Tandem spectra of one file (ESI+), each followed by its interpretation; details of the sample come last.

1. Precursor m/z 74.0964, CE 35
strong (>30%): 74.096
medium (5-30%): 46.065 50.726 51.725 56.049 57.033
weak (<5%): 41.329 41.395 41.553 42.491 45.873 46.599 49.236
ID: Ion formula C4H12N+; adduct and structure open. tR 9.9 min.

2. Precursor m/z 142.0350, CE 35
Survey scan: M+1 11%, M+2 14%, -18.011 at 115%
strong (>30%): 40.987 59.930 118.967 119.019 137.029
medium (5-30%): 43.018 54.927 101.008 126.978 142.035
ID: Likely magnesium adduct ion: MgC4H8NO3+. Confidence 0.55. tR 9.9 min.

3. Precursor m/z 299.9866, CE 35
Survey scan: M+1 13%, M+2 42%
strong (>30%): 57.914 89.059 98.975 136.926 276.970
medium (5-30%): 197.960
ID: Reads as inorganic or metal-containing ion. Confidence 0.65. tR 9.9 min.

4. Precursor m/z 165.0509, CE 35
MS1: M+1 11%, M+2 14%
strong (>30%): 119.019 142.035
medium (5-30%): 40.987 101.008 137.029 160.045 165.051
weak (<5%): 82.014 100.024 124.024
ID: Likely magnesium adduct ion: MgC6H9N2O2+. Confidence 0.76. tR 9.9 min.

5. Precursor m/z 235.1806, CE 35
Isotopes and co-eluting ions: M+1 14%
strong (>30%): 86.096 [C5H12N+ (loss of C9H11NO)]
weak (<5%): 58.065 [C3H8N+ (loss of C11H15NO)] 235.180 [C14H23N2O+ (precursor)]
ID: Ion C14H23N2O+, likely [M+H]+ of C14H22N2O; structure open. Confidence 0.99. tR 9.9 min.

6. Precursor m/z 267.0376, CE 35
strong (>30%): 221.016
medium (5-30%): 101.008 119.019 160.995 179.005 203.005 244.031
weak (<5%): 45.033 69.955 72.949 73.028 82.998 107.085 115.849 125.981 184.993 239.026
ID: Tentative formulas, best first: C14H10ClF2O+ (score 0.08, explains 40%). The spectrum may be mixed. tR 10.0 min.

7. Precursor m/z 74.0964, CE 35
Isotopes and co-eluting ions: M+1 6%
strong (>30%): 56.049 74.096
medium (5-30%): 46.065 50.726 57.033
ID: Ion formula C4H12N+; adduct and structure open. tR 10.0 min.

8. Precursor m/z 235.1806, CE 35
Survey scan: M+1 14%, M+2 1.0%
strong (>30%): 86.096 [C5H12N+ (loss of C9H11NO)]
weak (<5%): 58.065 [C3H8N+ (loss of C11H15NO)] 235.180 [C14H23N2O+ (precursor)]
ID: Ion C14H23N2O+, likely [M+H]+ of C14H22N2O; structure open. Confidence 0.99. tR 10.0 min.

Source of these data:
Species: Homo sapiens
Instrument: Thermo Orbitrap Fusion Lumos Tribrid
Clinical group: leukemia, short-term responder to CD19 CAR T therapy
Time: day 28 after CAR T infusion
Treatment: CD19 CAR T cell therapy
Method: HILIC positive
Material: bone marrow serum
Sample metadata: sample source: Bone marrow serum
Study: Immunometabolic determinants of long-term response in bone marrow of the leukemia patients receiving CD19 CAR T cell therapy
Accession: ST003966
